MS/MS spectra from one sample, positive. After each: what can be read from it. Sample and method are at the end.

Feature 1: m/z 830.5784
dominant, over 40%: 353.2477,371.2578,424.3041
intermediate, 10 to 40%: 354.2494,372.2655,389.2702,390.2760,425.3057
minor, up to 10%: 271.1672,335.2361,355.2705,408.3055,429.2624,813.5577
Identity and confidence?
Ion formula probably C48H80NO10+. This ion alone may not settle the call. Observed at 281 s.
Peak formulas, by exact mass: 335.2361 = C24H31O+; 353.2477 = C24H33O2+; 371.2578 = C24H35O3+; 389.2702 = C24H37O4+; 813.5577 = C48H77O10+ loss of NH3

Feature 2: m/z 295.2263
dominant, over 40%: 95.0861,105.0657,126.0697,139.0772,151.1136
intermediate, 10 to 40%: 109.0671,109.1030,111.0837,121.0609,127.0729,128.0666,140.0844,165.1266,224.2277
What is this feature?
Ion formula probably C18H31O3+. Observed at 326 s.

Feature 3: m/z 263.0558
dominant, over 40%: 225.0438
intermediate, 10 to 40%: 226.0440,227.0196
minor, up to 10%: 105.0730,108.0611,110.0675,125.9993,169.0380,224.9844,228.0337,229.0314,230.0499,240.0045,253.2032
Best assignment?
Reads as siloxane background ion. Observed at 280 s.

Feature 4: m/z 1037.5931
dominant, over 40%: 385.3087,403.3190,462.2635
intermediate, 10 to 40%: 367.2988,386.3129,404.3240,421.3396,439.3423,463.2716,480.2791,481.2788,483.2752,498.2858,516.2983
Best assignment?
Likely CC(CCC(CCO)OS(=O)(=O)O)C1CCC2C3C(O)CC4CC(O)CCC4(C)C3CC(O)C12C or a close isomer (C26H46O8S, [2M+H]+). Class: Steroids and steroid derivatives. This ion alone may not settle the call. Observed at 278 s.
Peak formulas, by exact mass: 367.2988 = C26H39O+; 385.3087 = C26H41O2+; 403.3190 = C26H43O3+; 421.3396 = C23H49O4S+

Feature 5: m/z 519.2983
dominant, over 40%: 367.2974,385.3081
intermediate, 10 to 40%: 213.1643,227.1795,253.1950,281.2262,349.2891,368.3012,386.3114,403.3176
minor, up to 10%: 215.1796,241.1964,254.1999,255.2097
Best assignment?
Ion formula C26H47O8S+; adduct and structure open. Some main peaks are unassigned, so the spectrum may be mixed. Observed at 274 s.

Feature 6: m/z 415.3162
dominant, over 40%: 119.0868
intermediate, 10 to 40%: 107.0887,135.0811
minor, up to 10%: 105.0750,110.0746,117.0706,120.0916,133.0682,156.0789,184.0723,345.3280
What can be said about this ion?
C27H43O3+; most likely C27H46O5 as [M+H-2H2O]+. No structure assigned. This scan alone may not settle the call. Observed at 322 s.
Candidates for C27H46O5 [M+H-2H2O]+, with the chance of each: 0.41 1beta,3alpha,7alpha-trihydroxy-5beta-cholestan-26-oic acid, CC(CCCC(C)C1CCC2C3C(O)CC4CC(O)CC(O)C4(C)C3CCC12C)C(=O)O; 0.07 CC(CCCC(C)C1CC(O)C2C3C(O)CC4CC(O)CCC4(C)C3CCC12C)C(=O)O; 0.05 CC(CCCC(C)C1CCC2C3C(O)C(O)C4CC(O)CCC4(C)C3CCC12C)C(=O)O; 0.03 trihydroxycholestanoic acid, CC(CCCC(C)C1CCC2C3C(O)CC4CC(O)CCC4(C)C3CC(O)C12C)C(=O)O; 0.44 none of these
Peak formulas, by exact mass: 117.0706 = C9H9+; 119.0868 = C9H11+; 135.0811 = C9H11O+

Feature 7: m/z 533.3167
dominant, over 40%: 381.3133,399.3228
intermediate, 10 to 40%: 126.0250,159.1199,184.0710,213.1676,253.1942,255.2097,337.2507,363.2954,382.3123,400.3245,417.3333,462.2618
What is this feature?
Ion formula C27H49O8S+; adduct and structure open. Some main peaks are unassigned, so the spectrum may be mixed. Observed at 292 s.

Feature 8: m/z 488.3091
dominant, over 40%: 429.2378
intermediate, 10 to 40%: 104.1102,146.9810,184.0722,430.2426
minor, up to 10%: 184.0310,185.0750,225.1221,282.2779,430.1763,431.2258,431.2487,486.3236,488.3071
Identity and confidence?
Likely the lipid LPC O-15:1 (C23H48NO6P, [M+Na]+). Observed at 331 s.
Peak formulas, by exact mass: 146.9810 = C2H5NaO4P+; 282.2779 = C18H36NO+; 429.2378 = C20H39NaO6P+ loss of C3H9N; 488.3071 = C23H48NNaO6P+ precursor

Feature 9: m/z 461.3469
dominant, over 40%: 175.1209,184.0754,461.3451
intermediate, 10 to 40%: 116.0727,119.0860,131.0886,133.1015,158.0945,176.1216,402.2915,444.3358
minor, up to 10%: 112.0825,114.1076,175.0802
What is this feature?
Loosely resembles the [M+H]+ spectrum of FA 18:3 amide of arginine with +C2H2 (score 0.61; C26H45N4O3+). Low-mass fragments fit 133.1015 C10H13+, 119.0860 C9H11+. Observed at 328 s.

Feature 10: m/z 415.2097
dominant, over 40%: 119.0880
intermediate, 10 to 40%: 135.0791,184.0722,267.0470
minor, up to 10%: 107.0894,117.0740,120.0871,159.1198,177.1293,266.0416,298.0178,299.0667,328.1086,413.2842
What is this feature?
Ion formula probably C24H31O6+. Some main peaks are unassigned, so the spectrum may be mixed. Observed at 325 s.

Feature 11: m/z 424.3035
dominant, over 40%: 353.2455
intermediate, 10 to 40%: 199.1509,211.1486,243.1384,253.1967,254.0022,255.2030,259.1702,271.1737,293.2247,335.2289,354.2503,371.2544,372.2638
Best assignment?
C24H42NO5+; most likely C24H38O5 as [M+NH4]+. No structure assigned. Observed at 281 s.

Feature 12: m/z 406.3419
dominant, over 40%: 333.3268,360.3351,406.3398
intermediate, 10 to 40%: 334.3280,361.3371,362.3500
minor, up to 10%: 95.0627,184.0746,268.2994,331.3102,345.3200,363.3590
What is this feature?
Ranked ion formulas (unconfirmed): C24H44N3O2+ (61% of fragment height). If right, neutral C24H43N3O2, [M+H]+. Assuming C24H44N3O2+: peaks explained: 360.3351 C23H42N3+, 333.3268 C22H41N2+, 268.2994 C18H38N+, 184.0746 C12H10NO+. Observed at 326 s.

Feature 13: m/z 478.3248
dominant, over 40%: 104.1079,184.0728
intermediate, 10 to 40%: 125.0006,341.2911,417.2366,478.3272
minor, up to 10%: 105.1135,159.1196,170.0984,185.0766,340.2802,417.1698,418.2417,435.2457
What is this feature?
Ion formula C24H49NO6P+; adduct and structure open. This scan alone may not settle the call. Observed at 332 s.
Peak formulas, by exact mass: 104.1079 = C5H14NO+; 125.0006 = C2H6O4P+; 170.0984 = C12H12N+; 184.0728 = C5H15NO4P+; 478.3272 = C24H49NO6P+ precursor

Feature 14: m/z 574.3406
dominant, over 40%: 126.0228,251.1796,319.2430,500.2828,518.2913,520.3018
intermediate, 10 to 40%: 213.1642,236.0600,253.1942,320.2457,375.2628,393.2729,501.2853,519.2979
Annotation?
Ion formula C29H52NO8S+; adduct and structure open. Observed at 273 s.
Peak formulas, by exact mass: 126.0228 = C2H8NO3S+; 213.1642 = C16H21+; 236.0600 = C8H14NO5S+; 251.1796 = C19H23+; 253.1942 = C19H25+; 519.2979 = C26H47O8S+ loss of C3H5N

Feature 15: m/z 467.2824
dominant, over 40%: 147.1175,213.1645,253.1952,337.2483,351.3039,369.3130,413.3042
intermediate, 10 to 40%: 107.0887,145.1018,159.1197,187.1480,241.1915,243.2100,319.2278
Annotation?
Ion formula probably C26H43O5S+. This scan alone may not settle the call. Observed at 310 s.
Peak formulas, by exact mass: 145.1018 = C11H13+; 147.1175 = C11H15+; 159.1197 = C9H19S+; 187.1480 = C14H19+; 213.1645 = C16H21+; 243.2100 = C18H27+; 253.1952 = C19H25+; 319.2278 = C20H31O3+; 369.3130 = C26H41O+ loss of H2O4S

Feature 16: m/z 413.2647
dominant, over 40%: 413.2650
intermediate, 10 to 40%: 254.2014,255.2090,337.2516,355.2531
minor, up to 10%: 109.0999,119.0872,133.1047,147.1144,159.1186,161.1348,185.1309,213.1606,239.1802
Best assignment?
C24H38NaO4+; most likely C24H38O4 as [M+Na]+. No structure assigned. This scan alone may not settle the call. Observed at 309 s.
Candidates for C24H38O4 [M+Na]+, with the chance of each: 0.22 3alpha,7beta-Dihydroxy-5beta-chol-22-en-24-oic Acid, CC(C=CC(=O)O)C1CCC2C3C(O)CC4CC(O)CCC4(C)C3CCC12C; 0.04 Apocholic acid, CC(CCC(=O)O)C1CCC2=C3CCC4CC(O)CCC4(C)C3CC(O)C21C; 0.04 3beta,6beta-Dihydroxychol-4-en-24-oic Acid, CC(CCC(=O)O)C1CCC2C3CC(O)C4=CC(O)CCC4(C)C3CCC12C; 0.70 none of these
Peak formulas, by exact mass: 119.0872 = C9H11+; 159.1186 = C12H15+; 239.1802 = C18H23+; 413.2650 = C24H38NaO4+ precursor

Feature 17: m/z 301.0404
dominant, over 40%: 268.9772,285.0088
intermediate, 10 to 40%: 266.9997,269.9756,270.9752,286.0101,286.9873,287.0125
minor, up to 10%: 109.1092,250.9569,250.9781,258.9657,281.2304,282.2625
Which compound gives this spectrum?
Reads as siloxane background ion. Observed at 319 s.

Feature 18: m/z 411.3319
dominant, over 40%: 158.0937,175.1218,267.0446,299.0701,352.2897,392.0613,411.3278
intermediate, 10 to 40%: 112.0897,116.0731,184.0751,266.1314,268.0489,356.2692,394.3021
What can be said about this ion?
No confident match or formula. Observed at 316 s.

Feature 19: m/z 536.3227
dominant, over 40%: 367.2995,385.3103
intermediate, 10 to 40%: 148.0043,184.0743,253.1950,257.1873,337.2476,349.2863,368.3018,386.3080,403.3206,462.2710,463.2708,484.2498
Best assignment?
Ion formula probably C26H50NO8S+. Observed at 278 s.

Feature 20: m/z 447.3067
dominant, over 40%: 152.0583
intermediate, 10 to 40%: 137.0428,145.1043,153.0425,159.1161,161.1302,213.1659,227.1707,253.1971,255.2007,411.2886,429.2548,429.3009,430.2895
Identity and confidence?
Ion formula probably C27H43O5+. This scan alone may not settle the call. Some main peaks are unassigned, so the spectrum may be mixed. Observed at 288 s.

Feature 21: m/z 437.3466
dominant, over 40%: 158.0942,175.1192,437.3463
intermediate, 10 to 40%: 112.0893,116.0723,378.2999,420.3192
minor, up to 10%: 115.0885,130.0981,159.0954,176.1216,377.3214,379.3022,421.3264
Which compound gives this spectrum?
Likely the lipid FA 18:2 amide of arginine (C24H44N4O3, [M+H]+). Observed at 325 s.
Peak formulas, by exact mass: 115.0885 = C5H11N2O+; 116.0723 = C5H10NO2+; 130.0981 = C5H12N3O+; 175.1192 = C6H15N4O2+; 378.2999 = C23H40NO3+ loss of CH5N3; 437.3463 = C24H45N4O3+ precursor

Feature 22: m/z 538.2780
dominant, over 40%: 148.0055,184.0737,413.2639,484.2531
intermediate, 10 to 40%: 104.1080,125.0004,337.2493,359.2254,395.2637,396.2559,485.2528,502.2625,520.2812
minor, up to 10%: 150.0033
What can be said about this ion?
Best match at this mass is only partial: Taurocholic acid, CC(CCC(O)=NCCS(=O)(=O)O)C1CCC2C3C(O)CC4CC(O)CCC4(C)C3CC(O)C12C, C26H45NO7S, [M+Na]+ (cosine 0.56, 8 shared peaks). Ranked ion formulas (unconfirmed): C26H45NNaO7S+ (93% of fragment height). Mass differences fit 2 H2O to 502.2625. Low-mass fragments fit 104.1080 C5H14NO+. Observed at 316 s.

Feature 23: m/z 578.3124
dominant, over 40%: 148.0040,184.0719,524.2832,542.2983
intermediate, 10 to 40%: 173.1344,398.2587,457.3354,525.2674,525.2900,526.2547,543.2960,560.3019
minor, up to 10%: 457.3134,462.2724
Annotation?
Ranked ion formulas (unconfirmed): C27H49NO10P+ (100% of fragment height). Mass differences fit H2O to 560.3019, 3 H2O to 524.2832. Observed at 291 s.

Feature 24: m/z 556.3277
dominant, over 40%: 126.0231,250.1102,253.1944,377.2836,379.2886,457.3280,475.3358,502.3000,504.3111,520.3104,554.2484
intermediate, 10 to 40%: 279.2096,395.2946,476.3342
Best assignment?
Ion formula C29H50NO7S+; adduct and structure open. This scan alone may not settle the call. Observed at 293 s.
Peak formulas, by exact mass: 126.0231 = C2H8NO3S+; 253.1944 = C19H25+; 279.2096 = C21H27+; 377.2836 = C27H37O+; 395.2946 = C27H39O2+; 502.3000 = C29H44NO4S+ loss of 3 H2O; 520.3104 = C29H46NO5S+ loss of 2 H2O

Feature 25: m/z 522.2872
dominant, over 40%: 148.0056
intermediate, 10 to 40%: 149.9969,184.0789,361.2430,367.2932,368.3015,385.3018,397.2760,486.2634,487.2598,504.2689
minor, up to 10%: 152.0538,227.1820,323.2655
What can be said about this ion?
C26H45NNaO6S+; most likely C26H45NO6S as [M+Na]+. No structure assigned. Observed at 289 s.
Candidates for C26H45NO6S [M+Na]+, with the chance of each: 0.30 Taurodeoxycholic acid, CC(CCC(=O)NCCS(=O)(=O)O)C1CCC2C3CCC4CC(O)CCC4(C)C3CC(O)C12C; 0.04 CC(CCC(=O)NCCS(=O)(=O)O)C1CCC2C3C(O)CC4CCCCC4(C)C3CC(O)C12C; 0.04 CC(CCC(=O)NCCS(=O)(=O)O)C1CCC2C1C(C)CC1C2C(O)CC2CC(O)CCC21C; 0.62 none of these
Peak formulas, by exact mass: 152.0538 = C8H10NS+; 361.2430 = C19H37O4S+; 368.3015 = C22H42NOS+

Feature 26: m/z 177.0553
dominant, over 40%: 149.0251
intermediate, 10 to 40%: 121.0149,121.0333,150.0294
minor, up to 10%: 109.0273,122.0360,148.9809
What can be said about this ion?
[M+H-H2O]+ of C10H10O4; best candidate, uncertain: Monoethyl phthalate, CCOC(=O)c1ccccc1C(=O)O. This scan alone may not settle the call. Observed at 292 s.
Candidates for C10H10O4 [M+H-H2O]+, with the chance of each: 0.53 Monoethyl phthalate, CCOC(=O)c1ccccc1C(=O)O; 0.47 none of these
Peak formulas, by exact mass: 149.0251 = C8H5O3+ loss of C2H4

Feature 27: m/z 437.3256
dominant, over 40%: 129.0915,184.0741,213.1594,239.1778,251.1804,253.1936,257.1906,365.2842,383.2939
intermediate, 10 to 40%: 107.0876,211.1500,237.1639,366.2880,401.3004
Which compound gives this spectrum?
Mass differences fit 3 H2O to 383.2939. Observed at 289 s.

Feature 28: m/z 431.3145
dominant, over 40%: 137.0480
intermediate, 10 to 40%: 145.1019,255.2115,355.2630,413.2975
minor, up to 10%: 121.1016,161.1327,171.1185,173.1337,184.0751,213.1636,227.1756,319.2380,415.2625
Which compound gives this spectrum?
Ion formula C27H43O4+; adduct and structure open. This scan alone may not settle the call. Some main peaks are unassigned, so the spectrum may be mixed. Observed at 313 s.

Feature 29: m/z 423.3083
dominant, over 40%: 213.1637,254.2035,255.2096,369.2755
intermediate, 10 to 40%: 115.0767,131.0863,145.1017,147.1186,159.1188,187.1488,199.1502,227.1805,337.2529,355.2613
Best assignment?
C25H43O5+; most likely C25H42O5 as [M+H]+. No structure assigned. Observed at 311 s.
Candidates for C25H42O5 [M+H]+, with the chance of each: 0.13 COC(=O)CCC(C)C1C(O)CC2C3C(O)CC4CC(O)CCC4(C)C3CCC21C (in silico); 0.03 COC(=O)CCC(C)C1(O)CCC2C3CC(O)C4CC(O)CCC4(C)C3CCC21C; 0.03 COC(=O)CCC(C)C1(O)CCC2C3C(O)CC4CC(O)CCC4(C)C3CCC21C; 0.81 none of these
Peak formulas, by exact mass: 115.0767 = C6H11O2+; 131.0863 = C10H11+; 145.1017 = C11H13+; 147.1186 = C11H15+; 159.1188 = C12H15+; 187.1488 = C14H19+; 199.1502 = C15H19+; 213.1637 = C16H21+; 227.1805 = C17H23+; 337.2529 = C24H33O+ loss of CH10O4; 355.2613 = C24H35O2+ loss of CH8O3

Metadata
Source given for the study: animalia
Acquired on: maXis
Preparation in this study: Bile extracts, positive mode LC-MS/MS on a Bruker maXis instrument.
Method: positive mode LC-MS/MS, maXis
Material: bile
Dataset: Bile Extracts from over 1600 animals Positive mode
